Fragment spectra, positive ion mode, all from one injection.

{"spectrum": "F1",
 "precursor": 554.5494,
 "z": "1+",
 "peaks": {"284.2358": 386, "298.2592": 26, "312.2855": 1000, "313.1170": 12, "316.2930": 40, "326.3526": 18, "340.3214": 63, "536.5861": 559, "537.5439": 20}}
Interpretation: Ion formula probably C35H72NO3+. Some main peaks are unassigned, so the spectrum may be mixed. Elutes at 1398 s.

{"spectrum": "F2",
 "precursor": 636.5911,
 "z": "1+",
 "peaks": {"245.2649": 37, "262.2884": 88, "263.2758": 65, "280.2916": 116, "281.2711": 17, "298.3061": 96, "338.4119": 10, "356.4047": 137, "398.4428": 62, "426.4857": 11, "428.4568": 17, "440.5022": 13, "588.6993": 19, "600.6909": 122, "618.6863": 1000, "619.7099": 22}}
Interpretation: The ion is C40H78NO4+. This scan alone may not settle the call. Some main peaks are unassigned, so the spectrum may be mixed. Elutes at 1403 s.

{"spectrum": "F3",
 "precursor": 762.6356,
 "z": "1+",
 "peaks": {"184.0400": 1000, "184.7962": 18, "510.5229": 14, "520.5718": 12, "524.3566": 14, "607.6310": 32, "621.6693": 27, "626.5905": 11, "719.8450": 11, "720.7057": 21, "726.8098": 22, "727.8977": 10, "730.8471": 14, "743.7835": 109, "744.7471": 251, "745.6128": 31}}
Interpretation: Ion formula probably C43H89NO7P+. This scan alone may not settle the call. Elutes at 1403 s.

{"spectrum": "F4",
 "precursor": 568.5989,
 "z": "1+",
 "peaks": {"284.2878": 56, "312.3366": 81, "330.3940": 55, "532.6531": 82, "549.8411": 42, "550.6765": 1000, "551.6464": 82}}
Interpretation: Reads as inorganic or metal-containing ion. Confidence 0.65. Elutes at 1406 s.

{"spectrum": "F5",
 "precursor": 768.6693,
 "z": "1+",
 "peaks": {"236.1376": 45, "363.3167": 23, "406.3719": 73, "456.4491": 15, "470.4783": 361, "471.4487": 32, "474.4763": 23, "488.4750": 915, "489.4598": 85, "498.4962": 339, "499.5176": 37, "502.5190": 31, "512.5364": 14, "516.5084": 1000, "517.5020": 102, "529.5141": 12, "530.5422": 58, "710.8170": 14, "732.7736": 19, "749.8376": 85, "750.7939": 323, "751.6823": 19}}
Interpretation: The ion is C46H90NO7+. This scan alone may not settle the call. Elutes at 1407 s.

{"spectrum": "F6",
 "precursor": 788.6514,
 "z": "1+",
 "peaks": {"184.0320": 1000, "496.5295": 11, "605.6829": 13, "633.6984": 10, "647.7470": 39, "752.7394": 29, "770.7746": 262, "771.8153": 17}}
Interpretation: Ion formula probably C45H91NO7P+. This scan alone may not settle the call. Elutes at 1409 s.

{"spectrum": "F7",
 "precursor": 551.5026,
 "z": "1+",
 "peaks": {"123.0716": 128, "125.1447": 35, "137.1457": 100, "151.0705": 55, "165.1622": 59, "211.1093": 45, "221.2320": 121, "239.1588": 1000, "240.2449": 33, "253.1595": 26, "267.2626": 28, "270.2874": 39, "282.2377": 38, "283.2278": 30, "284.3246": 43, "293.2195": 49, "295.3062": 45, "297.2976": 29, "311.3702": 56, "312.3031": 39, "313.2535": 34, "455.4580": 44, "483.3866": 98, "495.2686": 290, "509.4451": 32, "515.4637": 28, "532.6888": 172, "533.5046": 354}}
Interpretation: The ion is C35H67O4+. This scan alone may not settle the call. Elutes at 1409 s.

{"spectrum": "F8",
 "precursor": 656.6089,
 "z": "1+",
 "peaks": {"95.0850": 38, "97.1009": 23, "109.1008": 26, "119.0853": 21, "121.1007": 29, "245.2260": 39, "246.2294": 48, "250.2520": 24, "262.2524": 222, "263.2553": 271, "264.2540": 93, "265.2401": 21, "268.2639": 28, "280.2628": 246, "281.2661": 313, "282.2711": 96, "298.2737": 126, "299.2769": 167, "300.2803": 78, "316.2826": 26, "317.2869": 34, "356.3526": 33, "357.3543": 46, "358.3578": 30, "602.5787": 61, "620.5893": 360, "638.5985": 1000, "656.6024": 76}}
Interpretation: Ion formula probably C40H80NO5+. The selected precursor is its M+2 isotope peak. Elutes at 1410 s.

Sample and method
Source given for the study: soil microbial community
Instrument: LTQ Orbitrap Velos Pro
Study design: Arid grassland soil was dried at 45 C for 7 days to simulate summer drought, then wet to 19% water content. The soil lipidome was profiled over the first 180 min after wet-up, compared with the dry soil at 0 min.
Method: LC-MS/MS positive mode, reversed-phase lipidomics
Time: 180 min after wet-up
Material: arid grassland soil
Treatment: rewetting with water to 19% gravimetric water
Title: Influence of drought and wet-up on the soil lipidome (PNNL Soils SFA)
